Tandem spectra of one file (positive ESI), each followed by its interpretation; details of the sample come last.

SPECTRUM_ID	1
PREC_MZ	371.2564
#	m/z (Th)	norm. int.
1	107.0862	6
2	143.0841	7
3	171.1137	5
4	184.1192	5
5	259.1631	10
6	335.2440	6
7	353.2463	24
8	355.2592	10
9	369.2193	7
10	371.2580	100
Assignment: Ion formula probably C24H35O3+. Elutes at 4.8 min.

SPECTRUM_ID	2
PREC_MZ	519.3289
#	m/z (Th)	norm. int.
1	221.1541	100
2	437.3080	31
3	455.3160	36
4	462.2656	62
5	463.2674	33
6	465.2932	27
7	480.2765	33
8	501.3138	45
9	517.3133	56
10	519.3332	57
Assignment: Ion formula probably C30H47O7+. Elutes at 4.8 min.
Peak formulas, by exact mass: 221.1541: C14H21O2+ | 455.3160: C29H43O4+ (CH2O2 + H2O lost) | 463.2674: C26H39O7+ (C4H8 lost) | 465.2932: C30H41O4+ (3 H2O lost) | 501.3138: C30H45O6+ (H2O lost) | 519.3332: C30H47O7+ precursor

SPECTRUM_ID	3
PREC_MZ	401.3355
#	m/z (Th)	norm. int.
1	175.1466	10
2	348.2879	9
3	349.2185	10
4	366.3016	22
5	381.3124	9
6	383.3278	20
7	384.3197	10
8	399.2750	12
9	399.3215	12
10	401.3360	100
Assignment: Ion formula probably C22H45N2O4+. A better scan would help confirm this. Elutes at 4.8 min.

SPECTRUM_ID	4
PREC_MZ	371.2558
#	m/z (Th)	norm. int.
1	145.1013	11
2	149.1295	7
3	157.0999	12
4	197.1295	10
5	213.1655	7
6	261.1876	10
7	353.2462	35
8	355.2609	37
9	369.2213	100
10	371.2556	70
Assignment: Composition C24H35O3+; not identified further. A better scan would help confirm this. Elutes at 4.8 min.

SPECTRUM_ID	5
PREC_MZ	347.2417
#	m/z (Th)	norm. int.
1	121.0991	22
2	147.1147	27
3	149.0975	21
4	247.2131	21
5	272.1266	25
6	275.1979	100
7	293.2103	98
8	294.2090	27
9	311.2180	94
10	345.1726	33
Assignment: Ion C18H35O6+, likely [M+H]+ of C18H34O6; structure open. Elutes at 4.8 min.
Peak formulas, by exact mass: 121.0991: C9H13+ | 147.1147: C11H15+ | 275.1979: C18H27O2+ (H8O4 lost) | 293.2103: C18H29O3+ (3 H2O lost) | 311.2180: C18H31O4+ (2 H2O lost)
Chance of each structure for C18H34O6 [M+H]+: Phloionic acid, O=C(O)CCCCCCCC(O)C(O)CCCCCCCC(=O)O 0.38 | CCCCCC(O)C(O)C1OC1C(O)CCCCCCCC(=O)O 0.07 | not listed 0.55

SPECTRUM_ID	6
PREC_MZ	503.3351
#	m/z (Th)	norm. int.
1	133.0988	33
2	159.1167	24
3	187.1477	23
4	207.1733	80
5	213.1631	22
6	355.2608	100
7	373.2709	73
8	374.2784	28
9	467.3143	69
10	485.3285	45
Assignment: Ion formula probably C30H47O6+. Elutes at 4.9 min.
Peak formulas, by exact mass: 133.0988: C10H13+ | 159.1167: C12H15+ | 187.1477: C14H19+ | 207.1733: C14H23O+ | 213.1631: C16H21+ | 355.2608: C24H35O2+ | 373.2709: C24H37O3+ | 467.3143: C30H43O4+ (2 H2O lost) | 485.3285: C30H45O5+ (H2O lost)
Chance of each structure for C30H48O7 [M+H-H2O]+: CC(CCC(=O)OC1(C)CCOC(=O)C1)C1CCC2C3C(O)CC4CC(O)CCC4(C)C3CC(O)C12C 0.11 | not listed 0.89

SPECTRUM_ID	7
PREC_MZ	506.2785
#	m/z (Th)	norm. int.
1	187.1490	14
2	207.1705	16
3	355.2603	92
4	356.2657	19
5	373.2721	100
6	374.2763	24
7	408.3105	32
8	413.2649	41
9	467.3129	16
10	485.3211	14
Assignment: Composition C24H44NO8S+; not identified further. Elutes at 4.9 min.

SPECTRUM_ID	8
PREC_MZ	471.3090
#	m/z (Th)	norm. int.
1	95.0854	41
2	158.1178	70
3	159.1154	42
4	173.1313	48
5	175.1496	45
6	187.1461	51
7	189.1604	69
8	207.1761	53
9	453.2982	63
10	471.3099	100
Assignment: Ion formula probably C29H43O5+. Elutes at 4.9 min.

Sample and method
Source: Mus musculus
Mass spectrometer: maXis
Study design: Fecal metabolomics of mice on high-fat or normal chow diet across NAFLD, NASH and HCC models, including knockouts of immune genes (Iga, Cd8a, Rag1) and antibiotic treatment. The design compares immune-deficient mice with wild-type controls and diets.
Sample: strain: C57Bl/6; time: 2 months; material: feces; extract: ethanol-water (9:1); antibiotics: none; treatment: normal chow diet; method: reverse phase C18, ESI positive, maXis Impact HD
Data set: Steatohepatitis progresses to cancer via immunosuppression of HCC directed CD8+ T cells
